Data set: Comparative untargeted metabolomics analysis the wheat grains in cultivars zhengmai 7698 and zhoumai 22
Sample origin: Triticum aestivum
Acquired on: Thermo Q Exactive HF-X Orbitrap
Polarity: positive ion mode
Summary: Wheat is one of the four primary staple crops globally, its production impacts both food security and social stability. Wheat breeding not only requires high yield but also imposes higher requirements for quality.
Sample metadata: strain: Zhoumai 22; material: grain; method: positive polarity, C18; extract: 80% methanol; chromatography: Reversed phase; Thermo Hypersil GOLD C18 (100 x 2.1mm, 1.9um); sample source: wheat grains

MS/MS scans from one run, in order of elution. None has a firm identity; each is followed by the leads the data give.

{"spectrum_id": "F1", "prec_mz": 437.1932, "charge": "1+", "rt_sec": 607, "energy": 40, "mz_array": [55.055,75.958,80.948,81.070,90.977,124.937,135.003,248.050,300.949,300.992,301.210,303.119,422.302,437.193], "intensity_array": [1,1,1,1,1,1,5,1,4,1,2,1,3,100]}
Fragments with one fitting formula: 81.070 C6H9+, 55.055 C4H7+. Formula: undetermined. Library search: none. The spectrum may be mixed.

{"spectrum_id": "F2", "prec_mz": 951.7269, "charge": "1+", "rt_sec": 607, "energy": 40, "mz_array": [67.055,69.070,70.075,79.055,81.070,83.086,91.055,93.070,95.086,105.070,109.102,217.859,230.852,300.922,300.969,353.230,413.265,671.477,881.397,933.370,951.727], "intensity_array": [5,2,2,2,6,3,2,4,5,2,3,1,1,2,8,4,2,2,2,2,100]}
Best ion formula, uncertain: C57H100NaO9+. (p = 0.87).
Peaks: 67.055 C5H7+; 69.070 C5H9+; 79.055 C6H7+; 81.070 C6H9+; 83.086 C6H11+; 91.055 C7H7+; 93.070 C7H9+; 95.086 C7H11+; 105.070 C8H9+; 109.102 C8H13+; 353.230 C18H34NaO5+; 951.727 C57H100NaO9+ (precursor)

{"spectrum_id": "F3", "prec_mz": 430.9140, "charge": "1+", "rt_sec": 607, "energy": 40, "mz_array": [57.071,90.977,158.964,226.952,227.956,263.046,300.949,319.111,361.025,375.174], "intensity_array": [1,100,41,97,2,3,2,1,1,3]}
Reads as inorganic or metal-containing ion. (p = 0.80)

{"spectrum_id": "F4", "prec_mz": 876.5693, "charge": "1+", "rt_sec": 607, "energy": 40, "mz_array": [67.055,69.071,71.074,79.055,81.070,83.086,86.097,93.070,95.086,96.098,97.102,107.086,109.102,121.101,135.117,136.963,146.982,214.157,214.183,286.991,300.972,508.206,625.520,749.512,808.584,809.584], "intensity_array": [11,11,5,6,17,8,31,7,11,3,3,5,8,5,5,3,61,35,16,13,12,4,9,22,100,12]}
Fragments with one fitting formula: 121.101 C9H13+, 109.102 C8H13+, 95.086 C7H11+, 93.070 C7H9+, 86.097 C5H12N+, 83.086 C6H11+, 81.070 C6H9+, 79.055 C6H7+, 69.071 C5H9+, 67.055 C5H7+. Commonly read as 86.097 (leucine or isoleucine immonium), though other structures fit. Formula: undetermined. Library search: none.

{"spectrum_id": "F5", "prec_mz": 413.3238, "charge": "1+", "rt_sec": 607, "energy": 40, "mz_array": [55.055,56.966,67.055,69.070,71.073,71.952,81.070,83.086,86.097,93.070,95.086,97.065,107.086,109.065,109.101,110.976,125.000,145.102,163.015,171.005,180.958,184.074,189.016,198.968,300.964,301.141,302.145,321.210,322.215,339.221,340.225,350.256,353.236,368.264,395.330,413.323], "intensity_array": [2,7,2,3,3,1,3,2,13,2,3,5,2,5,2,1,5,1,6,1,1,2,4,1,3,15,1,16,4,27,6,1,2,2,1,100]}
Fragments with one fitting formula: 109.101 C8H13+, 109.065 C7H9O+, 107.086 C8H11+, 97.065 C6H9O+, 95.086 C7H11+, 93.070 C7H9+, 86.097 C5H12N+, 83.086 C6H11+, 81.070 C6H9+, 69.070 C5H9+, 67.055 C5H7+, 55.055 C4H7+. Formula: undetermined. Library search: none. The spectrum may be mixed.

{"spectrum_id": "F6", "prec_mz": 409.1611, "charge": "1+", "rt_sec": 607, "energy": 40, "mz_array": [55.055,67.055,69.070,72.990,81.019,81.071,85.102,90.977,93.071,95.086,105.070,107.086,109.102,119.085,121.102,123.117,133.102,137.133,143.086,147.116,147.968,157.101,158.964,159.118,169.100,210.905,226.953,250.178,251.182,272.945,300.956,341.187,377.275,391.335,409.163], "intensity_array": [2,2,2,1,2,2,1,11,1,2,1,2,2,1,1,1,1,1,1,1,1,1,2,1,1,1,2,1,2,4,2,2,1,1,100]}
Fragments with one fitting formula: 159.118 C12H15+, 157.101 C12H13+, 143.086 C11H11+, 137.133 C10H17+, 133.102 C10H13+, 123.117 C9H15+, 121.102 C9H13+, 119.085 C9H11+, 109.102 C8H13+, 107.086 C8H11+, 105.070 C8H9+, 95.086 C7H11+, 85.102 C6H13+, 81.071 C6H9+, 69.070 C5H9+, 67.055 C5H7+, 55.055 C4H7+. Formula: undetermined. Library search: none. The spectrum may be mixed.

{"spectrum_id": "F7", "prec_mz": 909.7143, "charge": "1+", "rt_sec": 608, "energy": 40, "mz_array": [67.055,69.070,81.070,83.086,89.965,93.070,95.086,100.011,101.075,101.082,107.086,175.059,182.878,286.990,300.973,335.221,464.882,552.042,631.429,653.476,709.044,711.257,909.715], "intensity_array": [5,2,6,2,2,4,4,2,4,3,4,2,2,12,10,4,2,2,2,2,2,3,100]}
Fragments with one fitting formula: 107.086 C8H11+, 95.086 C7H11+, 93.070 C7H9+, 83.086 C6H11+, 81.070 C6H9+, 69.070 C5H9+, 67.055 C5H7+. Formula: undetermined. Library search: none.

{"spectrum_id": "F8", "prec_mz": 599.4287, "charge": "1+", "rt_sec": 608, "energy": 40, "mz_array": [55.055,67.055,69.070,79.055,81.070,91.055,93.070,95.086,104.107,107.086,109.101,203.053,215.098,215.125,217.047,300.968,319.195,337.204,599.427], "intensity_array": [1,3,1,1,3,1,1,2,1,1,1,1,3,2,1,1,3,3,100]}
Composition C35H60NaO6+; not identified further. This scan alone may not settle the call. (p = 0.92).
Peaks: 55.055 C4H7+; 67.055 C5H7+; 69.070 C5H9+; 79.055 C6H7+; 81.070 C6H9+; 91.055 C7H7+; 93.070 C7H9+; 95.086 C7H11+; 107.086 C8H11+; 109.101 C8H13+; 203.053 C6H12NaO6+; 215.125 C9H20NaO4+; 217.047 C10H10NaO4+; 599.427 C35H60NaO6+ (precursor)

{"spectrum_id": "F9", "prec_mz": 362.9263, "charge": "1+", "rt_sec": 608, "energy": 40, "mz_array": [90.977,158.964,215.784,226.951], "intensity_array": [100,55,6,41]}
Reads as inorganic or metal-containing ion. (p = 0.80)

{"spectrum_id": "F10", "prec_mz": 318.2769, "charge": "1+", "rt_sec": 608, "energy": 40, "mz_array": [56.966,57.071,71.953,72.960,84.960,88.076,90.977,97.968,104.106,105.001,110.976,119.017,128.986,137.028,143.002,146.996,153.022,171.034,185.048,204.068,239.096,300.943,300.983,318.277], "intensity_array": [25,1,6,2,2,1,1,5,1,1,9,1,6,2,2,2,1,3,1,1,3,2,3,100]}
Composition C19H37NNaO+; not identified further. This ion alone may not settle the call.

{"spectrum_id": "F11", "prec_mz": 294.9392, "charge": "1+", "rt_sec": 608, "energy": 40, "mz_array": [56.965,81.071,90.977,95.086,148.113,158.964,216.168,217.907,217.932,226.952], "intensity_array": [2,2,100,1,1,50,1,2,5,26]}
Reads as inorganic or metal-containing ion. (p = 0.80)

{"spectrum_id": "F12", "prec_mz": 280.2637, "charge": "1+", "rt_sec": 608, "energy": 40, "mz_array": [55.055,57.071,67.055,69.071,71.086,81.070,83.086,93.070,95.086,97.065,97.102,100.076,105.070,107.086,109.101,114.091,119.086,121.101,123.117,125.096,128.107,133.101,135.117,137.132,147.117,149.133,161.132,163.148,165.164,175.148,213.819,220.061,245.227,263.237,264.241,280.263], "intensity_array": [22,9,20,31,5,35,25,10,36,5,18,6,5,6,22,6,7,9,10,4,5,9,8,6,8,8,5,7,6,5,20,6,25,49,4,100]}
A weak lead: FA 18:2 amide, C18H33NO, [M+H]+. (p = 0.50).
Peaks: 55.055 C4H7+; 57.071 C4H9+; 67.055 C5H7+; 69.071 C5H9+; 71.086 C5H11+; 81.070 C6H9+; 83.086 C6H11+; 93.070 C7H9+; 95.086 C7H11+; 97.065 C6H9O+; 97.102 C7H13+; 100.076 C5H10NO+; 105.070 C8H9+; 107.086 C8H11+; 109.101 C8H13+; 114.091 C6H12NO+; 119.086 C9H11+; 121.101 C9H13+; 123.117 C9H15+; 125.096 C8H13O+; 128.107 C7H14NO+; 133.101 C10H13+; 135.117 C10H15+; 137.132 C10H17+; 147.117 C11H15+; 149.133 C11H17+; 163.148 C12H19+; 165.164 C12H21+; 245.227 C18H29+; 263.237 C18H31O+; 280.263 C18H34NO+ (precursor)

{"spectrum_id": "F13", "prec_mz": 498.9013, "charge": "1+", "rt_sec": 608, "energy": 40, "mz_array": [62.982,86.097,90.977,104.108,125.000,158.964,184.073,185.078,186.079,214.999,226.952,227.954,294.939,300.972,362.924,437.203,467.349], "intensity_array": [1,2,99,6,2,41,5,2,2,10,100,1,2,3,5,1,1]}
Likely salt cluster ion: C7H3O10F6Na6+. (p = 0.96)

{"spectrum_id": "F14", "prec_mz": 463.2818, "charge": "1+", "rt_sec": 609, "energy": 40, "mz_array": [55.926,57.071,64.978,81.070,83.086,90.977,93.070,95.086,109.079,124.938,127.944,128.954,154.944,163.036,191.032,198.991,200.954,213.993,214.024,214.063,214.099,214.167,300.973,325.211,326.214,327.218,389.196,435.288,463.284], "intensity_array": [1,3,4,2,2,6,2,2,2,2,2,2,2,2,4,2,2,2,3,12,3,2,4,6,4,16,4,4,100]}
Composition C28H40NaO4+; not identified further. This ion alone may not settle the call. The spectrum may be mixed.

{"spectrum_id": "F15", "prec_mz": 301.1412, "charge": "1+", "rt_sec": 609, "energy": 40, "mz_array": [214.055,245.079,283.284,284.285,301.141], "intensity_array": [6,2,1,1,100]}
Best ion formula, uncertain: C16H22NaO4+.

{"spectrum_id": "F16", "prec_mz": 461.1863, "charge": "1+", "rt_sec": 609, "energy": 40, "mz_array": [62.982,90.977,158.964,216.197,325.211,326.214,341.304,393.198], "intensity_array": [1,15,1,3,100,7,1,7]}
Formula: undetermined. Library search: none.
